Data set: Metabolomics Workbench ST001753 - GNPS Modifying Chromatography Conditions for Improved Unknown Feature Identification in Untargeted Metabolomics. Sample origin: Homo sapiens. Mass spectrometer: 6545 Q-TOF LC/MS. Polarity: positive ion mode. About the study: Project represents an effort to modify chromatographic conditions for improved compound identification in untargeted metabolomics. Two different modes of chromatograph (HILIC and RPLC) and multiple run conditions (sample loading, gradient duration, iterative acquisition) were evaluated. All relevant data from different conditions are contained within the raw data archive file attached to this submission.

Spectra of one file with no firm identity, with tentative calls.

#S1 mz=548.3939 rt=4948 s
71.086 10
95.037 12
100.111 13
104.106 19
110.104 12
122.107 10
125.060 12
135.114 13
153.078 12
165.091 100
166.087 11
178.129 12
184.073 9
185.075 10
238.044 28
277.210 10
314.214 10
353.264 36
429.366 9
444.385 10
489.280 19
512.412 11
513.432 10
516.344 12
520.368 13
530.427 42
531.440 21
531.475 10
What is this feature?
Small ions: 104.106 C5H14NO+, 100.111 C6H14N+, 71.086 C5H11+. No confident formula. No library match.

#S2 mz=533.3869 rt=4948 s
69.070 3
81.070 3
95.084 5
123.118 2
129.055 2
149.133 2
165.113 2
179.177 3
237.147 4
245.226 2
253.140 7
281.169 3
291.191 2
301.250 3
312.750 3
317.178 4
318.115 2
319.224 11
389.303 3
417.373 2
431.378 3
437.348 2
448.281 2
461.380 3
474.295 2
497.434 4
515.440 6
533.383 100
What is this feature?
Small ions: 149.133 C11H17+, 129.055 C6H9O3+, 123.118 C9H15+, 81.070 C6H9+, 69.070 C5H9+. No confident formula. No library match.

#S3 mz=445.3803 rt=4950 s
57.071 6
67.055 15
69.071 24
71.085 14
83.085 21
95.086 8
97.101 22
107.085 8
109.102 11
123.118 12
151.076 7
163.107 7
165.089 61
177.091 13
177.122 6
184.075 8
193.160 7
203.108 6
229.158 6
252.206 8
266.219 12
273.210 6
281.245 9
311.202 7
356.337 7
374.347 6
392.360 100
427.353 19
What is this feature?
Small ions: 163.107 C6H15N2O3+, 123.118 C9H15+, 107.085 C8H11+, 97.101 C7H13+, 95.086 C7H11+, 83.085 C6H11+, 71.085 C5H11+, 69.071 C5H9+, 67.055 C5H7+. No confident formula. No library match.

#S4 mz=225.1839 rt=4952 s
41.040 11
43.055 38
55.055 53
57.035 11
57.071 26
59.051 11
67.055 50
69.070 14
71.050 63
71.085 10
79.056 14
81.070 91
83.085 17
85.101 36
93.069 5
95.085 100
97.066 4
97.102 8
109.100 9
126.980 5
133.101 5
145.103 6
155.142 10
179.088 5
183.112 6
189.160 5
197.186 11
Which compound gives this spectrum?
Tentative composition C14H25O2+. This spectrum alone may not be enough to confirm it. (p = 0.69).
Fragment ions: m/z 43.055 C3H7+ (C11H18O2 lost); m/z 55.055 C4H7+ (C10H18O2 lost); m/z 57.071 C4H9+ (C10H16O2 lost); m/z 67.055 C5H7+ (C9H18O2 lost); m/z 69.070 C5H9+ (C9H16O2 lost); m/z 71.050 C4H7O+ (C10H18O lost); m/z 71.085 C5H11+ (C9H14O2 lost); m/z 81.070 C6H9+ (C8H16O2 lost); m/z 83.085 C6H11+ (C8H14O2 lost); m/z 85.101 C6H13+ (C8H12O2 lost); m/z 93.069 C7H9+ (C7H16O2 lost); m/z 95.085 C7H11+ (C7H14O2 lost); m/z 97.066 C6H9O+ (C8H16O lost); m/z 97.102 C7H13+ (C7H12O2 lost); m/z 109.100 C8H13+ (C6H12O2 lost); m/z 155.142 C10H19O+ (C4H6O lost)

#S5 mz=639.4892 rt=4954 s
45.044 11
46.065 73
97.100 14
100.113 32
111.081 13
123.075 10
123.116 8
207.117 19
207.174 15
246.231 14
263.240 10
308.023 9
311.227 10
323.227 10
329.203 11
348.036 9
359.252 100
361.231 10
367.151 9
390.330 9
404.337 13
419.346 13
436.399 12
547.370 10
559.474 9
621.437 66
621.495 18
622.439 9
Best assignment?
Small ions: 111.081 C7H11O+, 100.113 C6H14N+, 97.100 C7H13+, 46.065 C2H8N+. No confident formula. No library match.

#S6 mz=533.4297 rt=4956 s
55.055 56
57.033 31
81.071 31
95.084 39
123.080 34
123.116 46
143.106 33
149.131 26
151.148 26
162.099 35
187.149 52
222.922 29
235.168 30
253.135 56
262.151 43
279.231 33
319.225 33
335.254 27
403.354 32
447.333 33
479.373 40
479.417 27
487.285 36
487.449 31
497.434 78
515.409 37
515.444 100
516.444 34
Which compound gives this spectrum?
Small ions: 151.148 C11H19+, 123.116 C9H15+, 81.071 C6H9+, 57.033 C3H5O+, 55.055 C4H7+. No confident formula. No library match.

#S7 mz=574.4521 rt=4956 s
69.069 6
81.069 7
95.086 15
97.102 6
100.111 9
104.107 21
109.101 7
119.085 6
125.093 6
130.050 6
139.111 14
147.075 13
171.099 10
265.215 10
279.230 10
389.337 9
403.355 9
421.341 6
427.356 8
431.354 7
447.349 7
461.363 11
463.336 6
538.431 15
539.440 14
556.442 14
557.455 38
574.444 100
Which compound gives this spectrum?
Precursor loses H2O to 556.442, 2 H2O to 538.431. Small ions: 130.050 C5H8NO3+, 119.085 C9H11+, 109.101 C8H13+, 104.107 C5H14NO+, 97.102 C7H13+, 95.086 C7H11+, 81.069 C6H9+, 69.069 C5H9+. No confident formula. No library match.

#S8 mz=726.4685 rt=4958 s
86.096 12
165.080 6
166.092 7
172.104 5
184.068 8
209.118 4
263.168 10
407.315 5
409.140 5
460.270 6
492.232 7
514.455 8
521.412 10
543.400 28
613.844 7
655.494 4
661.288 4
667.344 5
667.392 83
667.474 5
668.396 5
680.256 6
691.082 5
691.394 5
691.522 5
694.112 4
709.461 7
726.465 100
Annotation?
Precursor loses C3H9N to 667.392. Small ions: 86.096 C5H12N+. No confident formula. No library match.

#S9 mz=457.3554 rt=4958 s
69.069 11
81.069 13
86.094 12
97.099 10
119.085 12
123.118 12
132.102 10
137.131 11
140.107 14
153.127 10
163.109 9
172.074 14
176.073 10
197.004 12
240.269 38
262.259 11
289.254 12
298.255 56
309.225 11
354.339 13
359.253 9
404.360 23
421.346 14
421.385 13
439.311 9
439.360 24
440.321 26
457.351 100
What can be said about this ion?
Small ions: 119.085 C9H11+, 69.069 C5H9+. No confident formula. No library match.

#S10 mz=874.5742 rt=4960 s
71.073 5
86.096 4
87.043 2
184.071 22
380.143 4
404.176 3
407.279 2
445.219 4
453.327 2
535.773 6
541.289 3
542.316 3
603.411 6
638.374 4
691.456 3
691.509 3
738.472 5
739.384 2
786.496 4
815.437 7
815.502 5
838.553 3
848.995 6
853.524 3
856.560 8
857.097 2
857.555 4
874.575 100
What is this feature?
Precursor loses H2O to 856.560, 2 H2O to 838.553, C3H9N to 815.502. Small ions: 87.043 C4H7O2+, 86.096 C5H12N+. No confident formula. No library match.

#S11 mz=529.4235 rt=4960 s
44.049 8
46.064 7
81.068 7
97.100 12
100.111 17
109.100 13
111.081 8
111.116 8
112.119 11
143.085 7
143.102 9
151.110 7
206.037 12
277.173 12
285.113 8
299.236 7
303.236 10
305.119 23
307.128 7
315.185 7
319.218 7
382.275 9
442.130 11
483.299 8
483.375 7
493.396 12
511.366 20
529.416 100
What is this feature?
Small ions: 143.085 C11H11+, 111.116 C8H15+, 109.100 C8H13+, 100.111 C6H14N+, 97.100 C7H13+, 46.064 C2H8N+, 44.049 C2H6N+. No confident formula. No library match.

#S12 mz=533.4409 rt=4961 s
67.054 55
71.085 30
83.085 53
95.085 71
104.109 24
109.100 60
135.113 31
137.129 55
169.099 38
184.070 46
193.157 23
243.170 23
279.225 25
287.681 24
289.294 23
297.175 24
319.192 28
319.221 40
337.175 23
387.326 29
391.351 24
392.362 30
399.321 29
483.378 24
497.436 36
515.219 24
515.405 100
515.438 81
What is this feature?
Small ions: 95.085 C7H11+, 83.085 C6H11+, 71.085 C5H11+, 67.054 C5H7+. No confident formula. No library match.

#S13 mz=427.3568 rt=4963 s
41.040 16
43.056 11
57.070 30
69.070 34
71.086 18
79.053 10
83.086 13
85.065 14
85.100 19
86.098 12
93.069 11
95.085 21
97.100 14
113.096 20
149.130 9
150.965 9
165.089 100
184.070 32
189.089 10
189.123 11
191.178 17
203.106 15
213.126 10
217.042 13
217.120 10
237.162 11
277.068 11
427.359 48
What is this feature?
Small ions: 95.085 C7H11+, 93.069 C7H9+, 85.100 C6H13+, 83.086 C6H11+, 71.086 C5H11+, 69.070 C5H9+, 57.070 C4H9+. No confident formula. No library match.

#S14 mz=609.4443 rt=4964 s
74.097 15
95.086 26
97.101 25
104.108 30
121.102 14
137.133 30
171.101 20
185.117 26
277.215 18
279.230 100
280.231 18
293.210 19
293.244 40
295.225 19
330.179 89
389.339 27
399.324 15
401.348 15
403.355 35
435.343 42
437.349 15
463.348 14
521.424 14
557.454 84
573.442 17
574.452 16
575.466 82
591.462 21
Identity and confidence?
Small ions: 137.133 C10H17+, 121.102 C9H13+, 104.108 C5H14NO+, 97.101 C7H13+, 95.086 C7H11+, 74.097 C4H12N+. No confident formula. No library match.

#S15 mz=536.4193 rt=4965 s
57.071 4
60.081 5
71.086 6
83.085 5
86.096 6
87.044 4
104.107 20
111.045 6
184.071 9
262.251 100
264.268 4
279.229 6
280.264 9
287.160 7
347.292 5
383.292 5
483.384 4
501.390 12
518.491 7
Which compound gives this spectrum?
Small ions: 111.045 C6H7O2+, 104.107 C5H14NO+, 86.096 C5H12N+, 71.086 C5H11+, 60.081 C3H10N+. No confident formula. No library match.

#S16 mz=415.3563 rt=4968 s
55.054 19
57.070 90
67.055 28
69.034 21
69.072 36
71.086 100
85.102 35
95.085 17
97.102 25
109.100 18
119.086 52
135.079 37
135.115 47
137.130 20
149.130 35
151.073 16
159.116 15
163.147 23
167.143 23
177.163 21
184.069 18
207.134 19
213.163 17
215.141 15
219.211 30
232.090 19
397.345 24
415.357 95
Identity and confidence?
Tentative composition C28H47O2+. (p = 0.59).
Fragment ions: m/z 55.054 C4H7+; m/z 57.070 C4H9+; m/z 67.055 C5H7+; m/z 69.034 C4H5O+; m/z 71.086 C5H11+; m/z 85.102 C6H13+; m/z 95.085 C7H11+; m/z 97.102 C7H13+; m/z 109.100 C8H13+; m/z 119.086 C9H11+; m/z 135.079 C9H11O+; m/z 159.116 C12H15+; m/z 163.147 C12H19+; m/z 167.143 C11H19O+; m/z 177.163 C13H21+; m/z 213.163 C16H21+; m/z 219.211 C16H27+ (C12H20O2 lost); m/z 397.345 C28H45O+ (H2O lost); m/z 415.357 C28H47O2+ precursor

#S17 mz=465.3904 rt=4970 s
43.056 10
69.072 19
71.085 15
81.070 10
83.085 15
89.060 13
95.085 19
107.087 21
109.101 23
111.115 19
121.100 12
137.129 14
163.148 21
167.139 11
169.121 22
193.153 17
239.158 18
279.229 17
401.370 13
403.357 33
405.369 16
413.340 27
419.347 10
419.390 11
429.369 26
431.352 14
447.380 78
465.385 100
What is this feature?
Precursor loses H2O to 447.380, 2 H2O to 429.369, C2H6O to 419.347, C2H4O2 to 405.369. Small ions: 163.148 C12H19+, 109.101 C8H13+, 95.085 C7H11+, 89.060 C4H9O2+, 83.085 C6H11+, 81.070 C6H9+, 71.085 C5H11+. No confident formula. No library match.

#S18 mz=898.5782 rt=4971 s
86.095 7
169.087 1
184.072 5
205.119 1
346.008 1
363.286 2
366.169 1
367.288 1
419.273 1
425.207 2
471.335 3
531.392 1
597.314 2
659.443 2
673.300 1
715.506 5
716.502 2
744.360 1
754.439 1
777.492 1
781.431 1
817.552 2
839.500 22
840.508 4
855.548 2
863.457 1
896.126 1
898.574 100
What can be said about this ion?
Tentative composition C46H86NNaO12P+. (p = 0.57).
Fragment ions: m/z 86.095 C5H12N+; m/z 169.087 C9H13O3+; m/z 205.119 C11H18NaO2+; m/z 363.286 C21H40NaO3+; m/z 597.314 C29H51NaO9P+; m/z 659.443 C37H65NaO6P+; m/z 839.500 C43H77NaO12P+ (C3H9N lost); m/z 840.508 C43H78NaO12P+•; m/z 898.574 C46H86NNaO12P+ precursor
Ranked candidates for C46H86NO12P [M+Na]+: CCCCCCCCCCCCCCCCCC(=O)OCC(COP(=O)([O-])OCC[N+](C)(C)C)OC(=O)CCCC=CCC1C(O)CC(O)OC1C=CC(O)CCCCC (0.10); CCCCCCCCCCCCCCCCCC(=O)OC(COC(=O)CCCC=CCC1C(O)CC(O)OC1C=CC(O)CCCCC)COP(=O)([O-])OCC[N+](C)(C)C (0.05); none of these (0.85)

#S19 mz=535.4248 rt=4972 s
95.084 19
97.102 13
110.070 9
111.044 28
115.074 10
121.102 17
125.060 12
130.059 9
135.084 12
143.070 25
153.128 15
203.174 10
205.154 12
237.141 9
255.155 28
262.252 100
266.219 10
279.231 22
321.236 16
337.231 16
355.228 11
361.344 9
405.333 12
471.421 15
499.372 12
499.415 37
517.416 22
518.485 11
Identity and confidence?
Precursor loses H2O to 517.416. Small ions: 153.128 C10H17O+, 121.102 C9H13+, 97.102 C7H13+. No confident formula. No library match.
